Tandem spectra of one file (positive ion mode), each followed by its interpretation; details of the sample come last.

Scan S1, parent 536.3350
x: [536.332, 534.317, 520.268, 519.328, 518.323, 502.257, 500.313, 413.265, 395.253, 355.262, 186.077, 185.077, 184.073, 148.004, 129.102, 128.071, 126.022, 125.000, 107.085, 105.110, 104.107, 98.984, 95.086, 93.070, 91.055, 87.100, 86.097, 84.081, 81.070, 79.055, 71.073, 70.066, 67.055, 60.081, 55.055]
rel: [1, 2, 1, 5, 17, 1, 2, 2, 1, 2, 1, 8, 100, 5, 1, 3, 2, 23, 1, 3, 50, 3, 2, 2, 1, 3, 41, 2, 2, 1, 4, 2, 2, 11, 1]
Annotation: C26H51NO8P+; most likely C26H50NO8P as [M+H]+. No structure assigned. Class: Glycerophospholipids. RT = 2.7 min.
Peak assignments: m/z 60.081 C3H10N+; m/z 86.097 C5H12N+; m/z 104.107 C5H14NO+; m/z 125.000 C2H6O4P+; m/z 184.073 C5H15NO4P+; m/z 518.323 C26H49NO7P+ loss of H2O; m/z 536.332 C26H51NO8P+ precursor

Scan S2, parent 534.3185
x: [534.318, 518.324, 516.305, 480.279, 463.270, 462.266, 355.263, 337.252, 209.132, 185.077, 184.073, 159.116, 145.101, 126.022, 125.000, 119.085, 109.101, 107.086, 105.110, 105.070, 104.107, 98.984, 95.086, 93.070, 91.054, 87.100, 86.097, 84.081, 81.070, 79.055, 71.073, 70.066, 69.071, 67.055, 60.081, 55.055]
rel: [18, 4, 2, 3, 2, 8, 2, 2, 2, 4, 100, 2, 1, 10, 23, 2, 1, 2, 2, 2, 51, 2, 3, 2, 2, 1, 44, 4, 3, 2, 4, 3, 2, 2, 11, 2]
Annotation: Tentatively the lipid PC 18:2 (C26H48NO8P, [M+H]+). RT = 2.7 min.
Peak assignments: m/z 60.081 C3H10N+; m/z 86.097 C5H12N+; m/z 104.107 C5H14NO+; m/z 125.000 C2H6O4P+; m/z 184.073 C5H15NO4P+; m/z 534.318 C26H49NO8P+ precursor

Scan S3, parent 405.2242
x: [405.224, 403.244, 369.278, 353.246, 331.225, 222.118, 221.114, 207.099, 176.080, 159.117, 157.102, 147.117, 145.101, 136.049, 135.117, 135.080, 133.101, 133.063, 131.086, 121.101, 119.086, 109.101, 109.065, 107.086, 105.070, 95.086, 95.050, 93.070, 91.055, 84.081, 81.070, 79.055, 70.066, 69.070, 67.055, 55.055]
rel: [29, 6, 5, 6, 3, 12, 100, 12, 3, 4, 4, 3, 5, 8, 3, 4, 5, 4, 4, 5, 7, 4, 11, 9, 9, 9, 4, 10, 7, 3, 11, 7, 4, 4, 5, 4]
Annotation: C21H34NaO6+; most likely C21H34O6 as [M+Na]+. No structure assigned. RT = 2.8 min.
Peak assignments: m/z 55.055 C4H7+; m/z 67.055 C5H7+; m/z 79.055 C6H7+; m/z 81.070 C6H9+; m/z 91.055 C7H7+; m/z 93.070 C7H9+; m/z 95.086 C7H11+; m/z 105.070 C8H9+; m/z 107.086 C8H11+; m/z 109.065 C7H9O+; m/z 109.101 C8H13+; m/z 119.086 C9H11+; m/z 121.101 C9H13+; m/z 133.101 C10H13+; m/z 135.080 C9H11O+; m/z 145.101 C11H13+; m/z 159.117 C12H15+; m/z 207.099 C10H16NaO3+ loss of C11H18O3; m/z 221.114 C11H18NaO3+ loss of C10H16O3; m/z 405.224 C21H34NaO6+ precursor

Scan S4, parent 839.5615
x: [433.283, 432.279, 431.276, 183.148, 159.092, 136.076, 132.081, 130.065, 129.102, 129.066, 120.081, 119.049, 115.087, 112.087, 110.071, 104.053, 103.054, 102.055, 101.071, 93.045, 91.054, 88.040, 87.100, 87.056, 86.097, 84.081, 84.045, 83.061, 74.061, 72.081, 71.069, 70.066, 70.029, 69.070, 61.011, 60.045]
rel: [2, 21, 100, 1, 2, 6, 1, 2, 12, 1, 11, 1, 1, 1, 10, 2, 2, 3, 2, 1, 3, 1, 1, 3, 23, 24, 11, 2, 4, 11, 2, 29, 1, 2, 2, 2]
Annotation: By mass alone: 120.081 C8H10N+, 110.071 C5H8N3+, 86.097 C5H12N+, 84.081 C5H10N+, 84.045 C4H6NO+, 72.081 C4H10N+, 70.066 C4H8N+. Possible markers: 86.097 (leucine or isoleucine immonium), 84.081 (lysine or pipecolate immonium), 70.066 (proline immonium). No formula scored well. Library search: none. RT = 2.7 min

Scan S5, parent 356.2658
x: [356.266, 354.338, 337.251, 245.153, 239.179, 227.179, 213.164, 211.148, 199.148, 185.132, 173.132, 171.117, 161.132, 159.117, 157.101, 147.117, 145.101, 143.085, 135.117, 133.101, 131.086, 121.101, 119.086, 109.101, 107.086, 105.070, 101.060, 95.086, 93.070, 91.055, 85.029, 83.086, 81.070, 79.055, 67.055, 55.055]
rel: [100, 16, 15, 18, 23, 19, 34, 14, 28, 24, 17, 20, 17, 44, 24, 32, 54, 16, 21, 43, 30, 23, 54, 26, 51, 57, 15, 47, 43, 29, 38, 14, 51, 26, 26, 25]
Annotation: By mass alone: 173.132 C13H17+, 161.132 C12H17+, 159.117 C12H15+, 147.117 C11H15+, 145.101 C11H13+, 143.085 C11H11+, 135.117 C10H15+, 133.101 C10H13+, 131.086 C10H11+, 121.101 C9H13+, 119.086 C9H11+, 109.101 C8H13+, 107.086 C8H11+, 105.070 C8H9+, 101.060 C5H9O2+, 95.086 C7H11+, 93.070 C7H9+, 91.055 C7H7+, 85.029 C4H5O2+, 83.086 C6H11+, 81.070 C6H9+, 79.055 C6H7+, 67.055 C5H7+, 55.055 C4H7+. Possible markers: 91.055 (benzyl or tropylium). No formula scored well. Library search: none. RT = 2.8 min

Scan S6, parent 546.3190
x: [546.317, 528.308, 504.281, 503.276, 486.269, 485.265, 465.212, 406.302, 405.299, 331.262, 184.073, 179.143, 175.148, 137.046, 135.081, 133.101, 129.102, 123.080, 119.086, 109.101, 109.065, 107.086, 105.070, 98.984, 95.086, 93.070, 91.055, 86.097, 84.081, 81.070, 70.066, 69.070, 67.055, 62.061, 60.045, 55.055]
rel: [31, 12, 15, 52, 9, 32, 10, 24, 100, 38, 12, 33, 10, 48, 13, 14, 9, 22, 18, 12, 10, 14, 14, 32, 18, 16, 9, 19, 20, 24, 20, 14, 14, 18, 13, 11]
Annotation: Ion formula probably C27H49NO8P+. This scan alone may not settle the call. RT = 2.8 min.
Peak assignments: m/z 55.055 C4H7+; m/z 60.045 C2H6NO+; m/z 62.061 C2H8NO+; m/z 67.055 C5H7+; m/z 69.070 C5H9+; m/z 70.066 C4H8N+; m/z 81.070 C6H9+; m/z 84.081 C5H10N+; m/z 86.097 C5H12N+; m/z 91.055 C7H7+; m/z 93.070 C7H9+; m/z 95.086 C7H11+; m/z 98.984 H4O4P+; m/z 105.070 C8H9+; m/z 107.086 C8H11+; m/z 109.065 C7H9O+; m/z 109.101 C8H13+; m/z 119.086 C9H11+; m/z 123.080 C8H11O+; m/z 133.101 C10H13+; m/z 135.081 C9H11O+; m/z 137.046 C4H9O5+; m/z 175.148 C13H19+; m/z 179.143 C12H19O+; m/z 184.073 C5H15NO4P+; m/z 405.299 C25H41O4+ loss of C2H8NO4P; m/z 485.265 C25H42O7P+ loss of C2H7NO; m/z 503.276 C25H44O8P+ loss of C2H5N; m/z 528.308 C27H47NO7P+ loss of H2O; m/z 546.317 C27H49NO8P+ precursor

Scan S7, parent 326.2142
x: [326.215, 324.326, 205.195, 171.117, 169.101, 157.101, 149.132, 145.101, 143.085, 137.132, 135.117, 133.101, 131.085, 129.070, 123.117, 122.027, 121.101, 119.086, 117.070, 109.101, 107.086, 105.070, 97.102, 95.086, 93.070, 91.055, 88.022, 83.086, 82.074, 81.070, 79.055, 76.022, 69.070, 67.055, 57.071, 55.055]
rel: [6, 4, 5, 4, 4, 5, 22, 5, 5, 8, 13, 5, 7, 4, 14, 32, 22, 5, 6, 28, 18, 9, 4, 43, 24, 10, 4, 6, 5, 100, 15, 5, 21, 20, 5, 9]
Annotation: Tentatively S-farnesylcysteine, CC(C)=CCCC(C)=CCCC(C)=CCSCC(N)C(=O)O (C18H31NO2S, [M+H]+). Class: Prenol lipids. RT = 2.8 min.
Chance of each structure for C18H31NO2S [M+H]+: S-farnesylcysteine, CC(C)=CCCC(C)=CCCC(C)=CCSCC(N)C(=O)O: 0.69; CC(C)=CCCC(C)=CCCC(C)=CCNC(CS)C(=O)O: 0.08; not listed: 0.23
Peak assignments: m/z 55.055 C4H7+; m/z 57.071 C4H9+; m/z 67.055 C5H7+; m/z 69.070 C5H9+; m/z 76.022 C2H6NS+; m/z 79.055 C6H7+; m/z 81.070 C6H9+; m/z 83.086 C6H11+; m/z 91.055 C7H7+; m/z 93.070 C7H9+; m/z 95.086 C7H11+; m/z 105.070 C8H9+; m/z 107.086 C8H11+; m/z 109.101 C8H13+; m/z 117.070 C9H9+; m/z 119.086 C9H11+; m/z 121.101 C9H13+; m/z 122.027 C3H8NO2S+; m/z 123.117 C9H15+; m/z 131.085 C10H11+ loss of C8H21NO2S; m/z 133.101 C10H13+ loss of C8H19NO2S; m/z 135.117 C10H15+ loss of C8H17NO2S; m/z 137.132 C10H17+ loss of C8H15NO2S; m/z 143.085 C11H11+ loss of C7H21NO2S; m/z 145.101 C11H13+ loss of C7H19NO2S; m/z 149.132 C11H17+ loss of C7H15NO2S; m/z 157.101 C12H13+ loss of C6H19NO2S; m/z 169.101 C13H13+ loss of C5H19NO2S; m/z 171.117 C13H15+ loss of C5H17NO2S; m/z 205.195 C15H25+ loss of C3H7NO2S; m/z 326.215 C18H32NO2S+ precursor

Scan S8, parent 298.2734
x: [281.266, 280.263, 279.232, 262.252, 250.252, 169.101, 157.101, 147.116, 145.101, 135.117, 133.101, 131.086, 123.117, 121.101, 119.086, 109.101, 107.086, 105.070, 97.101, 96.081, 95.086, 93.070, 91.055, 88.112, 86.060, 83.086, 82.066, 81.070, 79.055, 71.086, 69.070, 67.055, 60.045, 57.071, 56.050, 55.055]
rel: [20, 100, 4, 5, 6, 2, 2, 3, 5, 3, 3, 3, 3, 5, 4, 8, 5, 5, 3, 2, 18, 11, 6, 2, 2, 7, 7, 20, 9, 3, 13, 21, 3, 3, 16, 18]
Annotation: The ion is C18H36NO2+. RT = 2.8 min

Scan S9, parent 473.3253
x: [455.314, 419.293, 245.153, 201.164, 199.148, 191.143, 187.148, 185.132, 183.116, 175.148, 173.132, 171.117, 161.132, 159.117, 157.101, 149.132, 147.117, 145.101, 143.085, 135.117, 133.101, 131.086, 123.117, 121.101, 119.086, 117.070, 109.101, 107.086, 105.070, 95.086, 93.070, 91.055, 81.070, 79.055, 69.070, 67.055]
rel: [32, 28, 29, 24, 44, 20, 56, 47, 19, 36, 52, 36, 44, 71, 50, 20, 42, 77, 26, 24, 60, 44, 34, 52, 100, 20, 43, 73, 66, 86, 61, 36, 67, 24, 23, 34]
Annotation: By mass alone: 173.132 C13H17+, 171.117 C13H15+, 161.132 C12H17+, 159.117 C12H15+, 157.101 C12H13+, 149.132 C11H17+, 147.117 C11H15+, 145.101 C11H13+, 143.085 C11H11+, 135.117 C10H15+, 133.101 C10H13+, 131.086 C10H11+, 123.117 C9H15+, 121.101 C9H13+, 119.086 C9H11+, 117.070 C9H9+, 109.101 C8H13+, 107.086 C8H11+, 105.070 C8H9+, 95.086 C7H11+, 93.070 C7H9+, 91.055 C7H7+, 81.070 C6H9+, 79.055 C6H7+, 69.070 C5H9+, 67.055 C5H7+. Possible markers: 91.055 (benzyl or tropylium). No formula scored well. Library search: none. RT = 2.7 min

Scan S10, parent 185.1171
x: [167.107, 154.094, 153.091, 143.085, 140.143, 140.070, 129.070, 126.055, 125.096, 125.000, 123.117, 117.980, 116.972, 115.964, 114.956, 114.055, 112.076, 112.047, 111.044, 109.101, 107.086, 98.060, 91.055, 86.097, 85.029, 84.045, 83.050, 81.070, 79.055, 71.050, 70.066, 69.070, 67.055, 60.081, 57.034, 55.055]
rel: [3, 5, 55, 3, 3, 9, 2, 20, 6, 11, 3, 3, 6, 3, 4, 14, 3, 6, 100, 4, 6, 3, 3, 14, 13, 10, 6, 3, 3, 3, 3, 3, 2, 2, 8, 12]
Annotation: Neutral losses: CH4O to 153.091. By mass alone: 114.055 C5H8NO2+, 111.044 C6H7O2+, 107.086 C8H11+, 85.029 C4H5O2+, 83.050 C5H7O+, 57.034 C3H5O+, 55.055 C4H7+. No formula scored well. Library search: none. RT = 2.8 min

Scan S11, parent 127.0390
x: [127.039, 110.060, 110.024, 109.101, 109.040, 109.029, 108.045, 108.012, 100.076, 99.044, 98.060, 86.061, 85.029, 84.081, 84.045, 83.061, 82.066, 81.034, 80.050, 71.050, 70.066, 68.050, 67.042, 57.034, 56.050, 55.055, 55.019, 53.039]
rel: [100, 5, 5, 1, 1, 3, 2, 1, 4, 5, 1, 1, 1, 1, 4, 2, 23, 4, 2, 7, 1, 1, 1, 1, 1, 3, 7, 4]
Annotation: Ion formula probably C6H7O3+. RT = 2.8 min

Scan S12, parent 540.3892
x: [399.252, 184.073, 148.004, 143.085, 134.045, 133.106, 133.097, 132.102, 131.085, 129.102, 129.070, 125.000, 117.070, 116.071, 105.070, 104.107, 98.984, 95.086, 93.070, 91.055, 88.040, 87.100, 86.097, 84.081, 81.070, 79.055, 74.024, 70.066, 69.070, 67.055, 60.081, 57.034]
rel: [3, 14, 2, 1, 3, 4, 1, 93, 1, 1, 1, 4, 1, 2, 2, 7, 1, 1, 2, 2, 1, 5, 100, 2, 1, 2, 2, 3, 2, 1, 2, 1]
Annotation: Ranked ion formulas (unconfirmed): C30H54NO7+, score 0.81. If C30H54NO7+: fragment formulas: 132.102 C6H14NO2+, 104.107 C5H14NO+, 86.097 C5H12N+. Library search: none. RT = 2.7 min

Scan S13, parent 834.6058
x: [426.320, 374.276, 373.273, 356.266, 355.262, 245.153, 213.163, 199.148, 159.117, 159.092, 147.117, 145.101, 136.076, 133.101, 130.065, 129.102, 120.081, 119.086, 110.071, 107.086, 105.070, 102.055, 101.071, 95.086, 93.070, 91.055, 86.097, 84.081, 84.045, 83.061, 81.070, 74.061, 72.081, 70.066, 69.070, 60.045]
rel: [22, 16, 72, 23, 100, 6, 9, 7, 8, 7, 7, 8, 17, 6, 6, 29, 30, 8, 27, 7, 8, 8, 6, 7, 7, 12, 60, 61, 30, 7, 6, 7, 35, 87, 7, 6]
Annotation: Ion formula probably C48H84NO10+. This ion alone may not settle the call. RT = 2.7 min.
Peak assignments: m/z 60.045 C2H6NO+; m/z 69.070 C5H9+; m/z 70.066 C4H8N+; m/z 72.081 C4H10N+; m/z 74.061 C3H8NO+; m/z 81.070 C6H9+; m/z 84.045 C4H6NO+; m/z 84.081 C5H10N+; m/z 86.097 C5H12N+; m/z 91.055 C7H7+; m/z 93.070 C7H9+; m/z 95.086 C7H11+; m/z 102.055 C4H8NO2+; m/z 105.070 C8H9+; m/z 107.086 C8H11+; m/z 119.086 C9H11+; m/z 120.081 C8H10N+; m/z 130.065 C9H8N+; m/z 133.101 C10H13+; m/z 136.076 C8H10NO+; m/z 145.101 C11H13+; m/z 147.117 C11H15+; m/z 159.117 C12H15+; m/z 199.148 C15H19+; m/z 213.163 C16H21+; m/z 373.273 C24H37O3+; m/z 426.320 C24H44NO5+

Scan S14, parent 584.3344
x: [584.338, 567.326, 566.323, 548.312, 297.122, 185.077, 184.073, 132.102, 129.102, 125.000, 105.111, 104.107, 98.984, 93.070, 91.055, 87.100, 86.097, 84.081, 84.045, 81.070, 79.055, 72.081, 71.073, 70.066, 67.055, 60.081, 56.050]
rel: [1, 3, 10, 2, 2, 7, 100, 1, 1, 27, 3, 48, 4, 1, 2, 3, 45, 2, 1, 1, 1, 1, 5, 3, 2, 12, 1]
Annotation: Tentatively the lipid LPC 22:6;O (C30H50NO8P, [M+H]+). RT = 2.7 min.
Peak assignments: m/z 60.081 C3H10N+; m/z 86.097 C5H12N+; m/z 104.107 C5H14NO+; m/z 125.000 C2H6O4P+; m/z 184.073 C5H15NO4P+; m/z 566.323 C30H49NO7P+ loss of H2O; m/z 584.338 C30H51NO8P+ precursor

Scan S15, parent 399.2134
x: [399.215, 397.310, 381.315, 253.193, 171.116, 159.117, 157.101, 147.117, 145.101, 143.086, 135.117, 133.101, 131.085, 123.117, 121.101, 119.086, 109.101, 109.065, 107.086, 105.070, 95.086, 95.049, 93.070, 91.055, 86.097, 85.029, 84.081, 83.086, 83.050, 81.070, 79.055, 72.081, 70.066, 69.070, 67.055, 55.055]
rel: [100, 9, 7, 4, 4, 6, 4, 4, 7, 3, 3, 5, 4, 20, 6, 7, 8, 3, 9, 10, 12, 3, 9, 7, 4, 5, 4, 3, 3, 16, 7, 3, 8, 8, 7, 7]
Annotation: By mass alone: 159.117 C12H15+, 157.101 C12H13+, 147.117 C11H15+, 145.101 C11H13+, 143.086 C11H11+, 135.117 C10H15+, 133.101 C10H13+, 131.085 C10H11+, 123.117 C9H15+, 121.101 C9H13+, 119.086 C9H11+, 109.101 C8H13+, 109.065 C7H9O+, 107.086 C8H11+, 105.070 C8H9+, 95.086 C7H11+, 95.049 C6H7O+, 93.070 C7H9+, 91.055 C7H7+, 86.097 C5H12N+, 85.029 C4H5O2+, 84.081 C5H10N+, 83.086 C6H11+, 83.050 C5H7O+, 81.070 C6H9+, 79.055 C6H7+, 72.081 C4H10N+, 70.066 C4H8N+, 69.070 C5H9+, 67.055 C5H7+, 55.055 C4H7+. Possible markers: 91.055 (benzyl or tropylium), 84.081 (lysine or pipecolate immonium), 70.066 (proline immonium). No formula scored well. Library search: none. RT = 2.8 min

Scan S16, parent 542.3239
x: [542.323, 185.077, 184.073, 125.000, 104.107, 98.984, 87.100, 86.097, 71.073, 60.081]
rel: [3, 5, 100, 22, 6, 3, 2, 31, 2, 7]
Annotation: Ion formula probably C26H50NNaO7P+. This ion alone may not settle the call. RT = 2.8 min.
Peak assignments: m/z 60.081 C3H10N+; m/z 86.097 C5H12N+; m/z 104.107 C5H14NO+; m/z 542.323 C26H50NNaO7P+ precursor

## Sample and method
Source: Mus musculus
MS platform: Q Exactive Plus
Method: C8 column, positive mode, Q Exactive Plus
Treatment: infected, vehicle (water)
Time: 17 days after infection
Strain: C3H/HeJ
Material: liver
Health: acute Chagas disease
Study: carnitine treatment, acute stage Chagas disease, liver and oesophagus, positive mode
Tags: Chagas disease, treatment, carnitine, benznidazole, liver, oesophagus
